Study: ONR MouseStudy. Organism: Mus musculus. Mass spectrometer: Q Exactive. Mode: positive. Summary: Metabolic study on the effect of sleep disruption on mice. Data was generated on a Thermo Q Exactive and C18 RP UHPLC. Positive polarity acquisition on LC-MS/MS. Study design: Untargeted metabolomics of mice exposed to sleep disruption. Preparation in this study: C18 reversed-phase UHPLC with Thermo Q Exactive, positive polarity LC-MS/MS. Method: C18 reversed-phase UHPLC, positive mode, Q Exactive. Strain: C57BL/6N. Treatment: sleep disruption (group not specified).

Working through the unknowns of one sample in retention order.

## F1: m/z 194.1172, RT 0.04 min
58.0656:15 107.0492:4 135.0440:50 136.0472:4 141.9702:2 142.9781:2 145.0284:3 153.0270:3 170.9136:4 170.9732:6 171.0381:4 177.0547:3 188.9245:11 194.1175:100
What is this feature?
[M]+ of C11H16NO2; best candidate, uncertain: (4-carboxyphenyl)methyl-trimethylazanium, C[N+](C)(C)Cc1ccc(C(=O)O)cc1.
Chance of each structure for C11H16NO2 [M]+: 0.64 (4-carboxyphenyl)methyl-trimethylazanium, C[N+](C)(C)Cc1ccc(C(=O)O)cc1 | 0.03 (3-carboxyphenyl)methyl-trimethylazanium, C[N+](C)(C)Cc1cccc(C(=O)O)c1 | 0.33 something else
Peak assignments: 58.0656 = C3H8N+ | 107.0492 = C7H7O+ | 135.0440 = C8H7O2+ | 194.1175 = precursor

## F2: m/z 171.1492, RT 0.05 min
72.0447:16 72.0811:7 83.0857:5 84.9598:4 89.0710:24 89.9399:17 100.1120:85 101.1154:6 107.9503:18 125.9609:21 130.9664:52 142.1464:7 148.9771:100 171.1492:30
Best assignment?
C9H19N2O+; most likely C9H18N2O as [M+H]+. No structure assigned. Some main peaks are unassigned, so the spectrum may be mixed.

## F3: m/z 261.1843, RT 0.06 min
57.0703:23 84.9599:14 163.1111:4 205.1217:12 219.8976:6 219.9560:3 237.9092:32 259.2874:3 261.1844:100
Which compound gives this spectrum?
Ion formula probably C17H25O2+. This scan alone may not settle the call.

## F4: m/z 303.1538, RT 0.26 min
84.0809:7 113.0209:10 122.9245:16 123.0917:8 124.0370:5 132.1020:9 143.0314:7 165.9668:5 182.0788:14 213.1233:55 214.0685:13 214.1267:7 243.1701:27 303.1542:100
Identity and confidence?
Precursor loses C6H12O6 to 123.0917. Fragments with one fitting formula: 123.0917 C7H11N2+, 84.0809 C5H10N+.

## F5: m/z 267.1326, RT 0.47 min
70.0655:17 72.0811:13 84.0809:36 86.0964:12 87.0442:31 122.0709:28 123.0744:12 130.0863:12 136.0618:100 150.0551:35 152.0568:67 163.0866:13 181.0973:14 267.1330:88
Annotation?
Ion formula probably C13H19N2O4+.

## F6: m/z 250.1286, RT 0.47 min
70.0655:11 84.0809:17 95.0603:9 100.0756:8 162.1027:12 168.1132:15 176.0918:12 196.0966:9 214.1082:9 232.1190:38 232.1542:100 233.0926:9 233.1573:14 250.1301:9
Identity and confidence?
Ion formula probably C10H20NO6+. This scan alone may not settle the call. Some main peaks are unassigned, so the spectrum may be mixed.

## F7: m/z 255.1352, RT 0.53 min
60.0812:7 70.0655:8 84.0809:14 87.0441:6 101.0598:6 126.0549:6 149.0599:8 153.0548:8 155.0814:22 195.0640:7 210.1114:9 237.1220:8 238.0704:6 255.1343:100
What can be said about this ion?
Ion formula probably C12H19N2O4+. Another ion of the same compound would help confirm this.
Peak assignments: 60.0812 = C3H10N+ | 70.0655 = C4H8N+ | 84.0809 = C5H10N+ | 87.0441 = C4H7O2+ | 101.0598 = C5H9O2+ | 126.0549 = C6H8NO2+ | 149.0599 = C9H9O2+ | 153.0548 = C8H9O3+ | 155.0814 = C7H11N2O2+ | 195.0640 = C10H11O4+ | 210.1114 = C11H16NO3+ | 237.1220 = C12H17N2O3+ | 255.1343 = precursor

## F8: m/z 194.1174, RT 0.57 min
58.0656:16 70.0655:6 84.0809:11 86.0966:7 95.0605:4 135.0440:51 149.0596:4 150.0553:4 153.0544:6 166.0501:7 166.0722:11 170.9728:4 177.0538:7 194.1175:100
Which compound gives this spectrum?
C11H16NO2+; most likely C11H15NO2 as [M+H]+. No structure assigned.
Chance of each structure for C11H15NO2 [M+H]+: 0.07 Butyl 4-aminobenzoate, CCCCOC(=O)c1ccc(N)cc1 | 0.04 CNC(C)Cc1cccc(C(=O)O)c1 (in silico) | 0.89 something else
Peak assignments: 58.0656 = C3H8N+ | 70.0655 = C4H8N+ | 84.0809 = C5H10N+ | 86.0966 = C5H12N+ | 135.0440 = C8H7O2+ | 149.0596 = C9H9O2+ | 150.0553 = C8H8NO2+ | 194.1175 = precursor

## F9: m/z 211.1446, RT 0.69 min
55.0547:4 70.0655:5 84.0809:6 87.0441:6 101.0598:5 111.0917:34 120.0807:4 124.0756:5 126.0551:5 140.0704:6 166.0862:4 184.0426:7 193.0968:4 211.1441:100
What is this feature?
Ion formula probably C11H19N2O2+.
Peak assignments: 55.0547 = C4H7+ | 70.0655 = C4H8N+ | 84.0809 = C5H10N+ | 87.0441 = C4H7O2+ | 101.0598 = C5H9O2+ | 111.0917 = C6H11N2+ | 120.0807 = C8H10N+ | 124.0756 = C7H10NO+ | 126.0551 = C6H8NO2+ | 140.0704 = C7H10NO2+ | 166.0862 = C9H12NO2+ | 211.1441 = precursor

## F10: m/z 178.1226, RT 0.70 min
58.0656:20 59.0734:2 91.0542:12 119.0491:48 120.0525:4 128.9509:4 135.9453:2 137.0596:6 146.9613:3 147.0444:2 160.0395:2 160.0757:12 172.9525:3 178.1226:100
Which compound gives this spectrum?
Ion formula C11H16NO+; adduct and structure open. This scan alone may not settle the call.
Chance of each structure for C11H16NO [M]+: 0.36 (2-formylphenyl)methyl-trimethylazanium, C[N+](C)(C)Cc1ccccc1C=O | 0.21 trimethyl(phenacyl)azanium, C[N+](C)(C)CC(=O)c1ccccc1 | 0.43 something else
Peak assignments: 58.0656 = C3H8N+ | 91.0542 = C7H7+ | 119.0491 = C8H7O+ | 178.1226 = precursor

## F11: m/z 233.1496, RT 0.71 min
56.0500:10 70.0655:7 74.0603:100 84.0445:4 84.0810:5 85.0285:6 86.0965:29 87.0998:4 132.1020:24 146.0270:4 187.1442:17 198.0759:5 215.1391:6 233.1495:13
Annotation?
C10H21N2O4+; most likely C10H20N2O4 as [M+H]+. No structure assigned. Likely class: Carboxylic acids and derivatives.
Chance of each structure for C10H20N2O4 [M+H]+: 0.30 Threonylleucine, CC(C)CC(NC(=O)C(N)C(C)O)C(=O)O | 0.10 Thr-Ile, CCC(C)C(NC(=O)C(N)C(C)O)C(=O)O | 0.60 something else
Peak assignments: 56.0500 = C3H6N+ | 70.0655 = C4H8N+ | 74.0603 = C3H8NO+ | 84.0445 = C4H6NO+ | 84.0810 = C5H10N+ | 85.0285 = C4H5O2+ | 86.0965 = C5H12N+ | 132.1020 = C6H14NO2+ | 187.1442 = C9H19N2O2+ | 215.1391 = C10H19N2O3+ | 233.1495 = precursor

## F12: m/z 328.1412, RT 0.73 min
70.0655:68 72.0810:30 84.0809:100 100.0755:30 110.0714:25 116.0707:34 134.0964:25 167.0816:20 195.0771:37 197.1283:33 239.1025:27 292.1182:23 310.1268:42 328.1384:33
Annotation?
C15H22NO7+; most likely C15H21NO7 as [M+H]+. No structure assigned.
Peak assignments: 70.0655 = C4H8N+ | 72.0810 = C4H10N+ | 84.0809 = C5H10N+ | 100.0755 = C5H10NO+ | 116.0707 = C5H10NO2+ | 134.0964 = C9H12N+ | 292.1182 = C15H18NO5+ | 310.1268 = C15H20NO6+ | 328.1384 = precursor

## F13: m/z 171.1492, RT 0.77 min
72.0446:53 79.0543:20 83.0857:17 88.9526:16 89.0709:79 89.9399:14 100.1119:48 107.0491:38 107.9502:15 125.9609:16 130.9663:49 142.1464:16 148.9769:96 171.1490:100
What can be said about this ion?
C9H19N2O+; most likely C9H18N2O as [M+H]+. No structure assigned.

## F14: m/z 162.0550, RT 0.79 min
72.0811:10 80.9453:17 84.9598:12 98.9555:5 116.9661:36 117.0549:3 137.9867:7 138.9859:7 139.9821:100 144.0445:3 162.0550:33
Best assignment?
Ion formula probably C9H8NO2+. The call may need more than this one scan. Some main peaks are unassigned, so the spectrum may be mixed.

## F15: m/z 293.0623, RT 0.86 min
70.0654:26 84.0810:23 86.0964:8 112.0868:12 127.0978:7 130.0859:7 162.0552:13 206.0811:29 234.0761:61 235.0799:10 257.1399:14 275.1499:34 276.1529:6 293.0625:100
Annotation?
Fragments with one fitting formula: 86.0964 C5H12N+, 84.0810 C5H10N+, 70.0654 C4H8N+.

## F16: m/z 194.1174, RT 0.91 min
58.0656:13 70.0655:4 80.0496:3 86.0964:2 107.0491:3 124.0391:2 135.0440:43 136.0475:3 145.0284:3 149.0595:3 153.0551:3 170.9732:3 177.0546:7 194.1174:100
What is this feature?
C11H16NO2+; most likely C11H15NO2 as [M+H]+. No structure assigned.
Peak assignments: 58.0656 = C3H8N+ | 70.0655 = C4H8N+ | 80.0496 = C5H6N+ | 86.0964 = C5H12N+ | 107.0491 = C7H7O+ | 124.0391 = C6H6NO2+ | 135.0440 = C8H7O2+ | 149.0595 = C9H9O2+ | 194.1174 = precursor

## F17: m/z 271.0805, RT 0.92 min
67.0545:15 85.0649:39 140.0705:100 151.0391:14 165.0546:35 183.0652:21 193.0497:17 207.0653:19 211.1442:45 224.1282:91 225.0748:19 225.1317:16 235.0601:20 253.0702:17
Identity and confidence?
Ion formula probably C12H15O7+.

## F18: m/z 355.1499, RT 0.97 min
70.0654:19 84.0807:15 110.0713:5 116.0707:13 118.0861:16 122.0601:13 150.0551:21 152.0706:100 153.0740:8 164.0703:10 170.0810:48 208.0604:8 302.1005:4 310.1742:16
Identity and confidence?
C16H23N2O7+; most likely C16H22N2O7 as [M+H]+. No structure assigned.
Peak assignments: 70.0654 = C4H8N+ | 84.0807 = C5H10N+ | 116.0707 = C5H10NO2+ | 118.0861 = C5H12NO2+ | 122.0601 = C7H8NO+ | 150.0551 = C8H8NO2+ | 152.0706 = C8H10NO2+ | 164.0703 = C9H10NO2+ | 170.0810 = C8H12NO3+ | 208.0604 = C10H10NO4+ | 302.1005 = C16H16NO5+

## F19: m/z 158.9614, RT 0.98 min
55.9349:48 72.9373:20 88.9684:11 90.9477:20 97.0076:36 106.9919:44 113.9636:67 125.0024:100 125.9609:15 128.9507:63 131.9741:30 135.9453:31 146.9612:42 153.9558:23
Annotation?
Reads as inorganic or metal-containing ion.

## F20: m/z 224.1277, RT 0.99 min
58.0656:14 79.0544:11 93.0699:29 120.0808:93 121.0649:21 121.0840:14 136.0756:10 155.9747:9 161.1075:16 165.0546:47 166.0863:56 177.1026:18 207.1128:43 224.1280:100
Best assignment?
Ion formula C12H18NO3+; adduct and structure open. This scan alone may not settle the call.
Peak assignments: 58.0656 = C3H8N+ | 79.0544 = C6H7+ | 93.0699 = C7H9+ | 120.0808 = C8H10N+ | 121.0649 = C8H9O+ | 136.0756 = C8H10NO+ | 165.0546 = C9H9O3+ | 166.0863 = C9H12NO2+ | 224.1280 = precursor

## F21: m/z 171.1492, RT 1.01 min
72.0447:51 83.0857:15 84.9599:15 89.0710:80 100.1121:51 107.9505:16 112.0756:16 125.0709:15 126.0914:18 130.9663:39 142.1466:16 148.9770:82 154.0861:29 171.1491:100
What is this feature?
C9H19N2O+; most likely C9H18N2O as [M+H]+. No structure assigned.

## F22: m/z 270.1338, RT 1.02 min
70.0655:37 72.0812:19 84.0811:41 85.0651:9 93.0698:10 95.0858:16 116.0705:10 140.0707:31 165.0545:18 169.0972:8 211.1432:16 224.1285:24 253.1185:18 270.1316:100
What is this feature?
Ion formula probably C13H20NO5+. This scan alone may not settle the call.
Peak assignments: 70.0655 = C4H8N+ | 72.0812 = C4H10N+ | 84.0811 = C5H10N+ | 85.0651 = C5H9O+ | 93.0698 = C7H9+ | 95.0858 = C7H11+ | 116.0705 = C5H10NO2+ | 140.0707 = C7H10NO2+ | 165.0545 = C9H9O3+ | 224.1285 = C12H18NO3+ | 270.1316 = precursor

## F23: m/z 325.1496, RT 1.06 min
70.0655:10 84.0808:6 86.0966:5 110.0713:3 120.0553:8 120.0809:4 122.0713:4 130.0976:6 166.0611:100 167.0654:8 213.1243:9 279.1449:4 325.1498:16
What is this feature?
Fragments with one fitting formula: 120.0553 C6H6N3+, 84.0808 C5H10N+, 70.0655 C4H8N+. Ranked ion formulas (unconfirmed): C14H21N4O5+, score 0.30.

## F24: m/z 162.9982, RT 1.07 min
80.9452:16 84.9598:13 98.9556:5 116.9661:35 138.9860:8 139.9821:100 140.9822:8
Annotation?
Reads as inorganic or metal-containing ion.

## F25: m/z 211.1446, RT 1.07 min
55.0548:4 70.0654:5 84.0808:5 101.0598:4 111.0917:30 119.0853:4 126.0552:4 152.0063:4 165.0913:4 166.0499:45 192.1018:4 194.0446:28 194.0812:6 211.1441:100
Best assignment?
Ion formula probably C11H19N2O2+. This scan alone may not settle the call.

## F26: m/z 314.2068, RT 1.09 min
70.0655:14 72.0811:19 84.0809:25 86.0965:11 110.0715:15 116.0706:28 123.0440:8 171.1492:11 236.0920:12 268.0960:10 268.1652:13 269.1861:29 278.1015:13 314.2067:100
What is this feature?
Ion formula C15H28N3O4+; adduct and structure open. This scan alone may not settle the call.
Peak assignments: 70.0655 = C4H8N+ | 72.0811 = C4H10N+ | 84.0809 = C5H10N+ | 86.0965 = C5H12N+ | 110.0715 = C5H8N3+ | 116.0706 = C5H10NO2+ | 123.0440 = C7H7O2+ | 171.1492 = C9H19N2O+ | 268.1652 = C13H22N3O3+ | 269.1861 = C14H25N2O3+ | 314.2067 = precursor

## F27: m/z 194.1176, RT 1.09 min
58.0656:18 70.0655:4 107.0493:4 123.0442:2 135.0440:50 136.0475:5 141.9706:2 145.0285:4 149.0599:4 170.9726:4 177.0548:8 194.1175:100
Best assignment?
[M]+ of C11H16NO2; best candidate, uncertain: (4-carboxyphenyl)methyl-trimethylazanium, C[N+](C)(C)Cc1ccc(C(=O)O)cc1.
Chance of each structure for C11H16NO2 [M]+: 0.52 (4-carboxyphenyl)methyl-trimethylazanium, C[N+](C)(C)Cc1ccc(C(=O)O)cc1 | 0.06 (3-carboxyphenyl)methyl-trimethylazanium, C[N+](C)(C)Cc1cccc(C(=O)O)c1 | 0.42 something else
Peak assignments: 58.0656 = C3H8N+ | 70.0655 = C4H8N+ | 107.0493 = C7H7O+ | 123.0442 = C7H7O2+ | 135.0440 = C8H7O2+ | 149.0599 = C9H9O2+ | 194.1175 = precursor

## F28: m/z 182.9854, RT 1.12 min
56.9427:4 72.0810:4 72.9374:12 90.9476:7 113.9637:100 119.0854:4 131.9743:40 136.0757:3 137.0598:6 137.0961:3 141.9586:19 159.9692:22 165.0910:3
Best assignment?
Reads as inorganic or metal-containing ion.

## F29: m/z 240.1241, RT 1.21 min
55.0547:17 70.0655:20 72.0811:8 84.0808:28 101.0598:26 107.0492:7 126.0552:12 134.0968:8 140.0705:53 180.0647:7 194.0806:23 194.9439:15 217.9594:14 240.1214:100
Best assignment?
Ion formula C12H18NO4+; adduct and structure open. This scan alone may not settle the call.
Chance of each structure for C12H17NO4 [M+H]+: 0.14 CCc1c(O)c(=O)ccn1CCCCC(=O)O (in silico) | 0.86 something else
Peak assignments: 55.0547 = C4H7+ | 70.0655 = C4H8N+ | 72.0811 = C4H10N+ | 84.0808 = C5H10N+ | 101.0598 = C5H9O2+ | 107.0492 = C7H7O+ | 126.0552 = C6H8NO2+ | 134.0968 = C9H12N+ | 140.0705 = C7H10NO2+ | 180.0647 = C9H10NO3+ | 194.0806 = C10H12NO3+ | 240.1214 = precursor
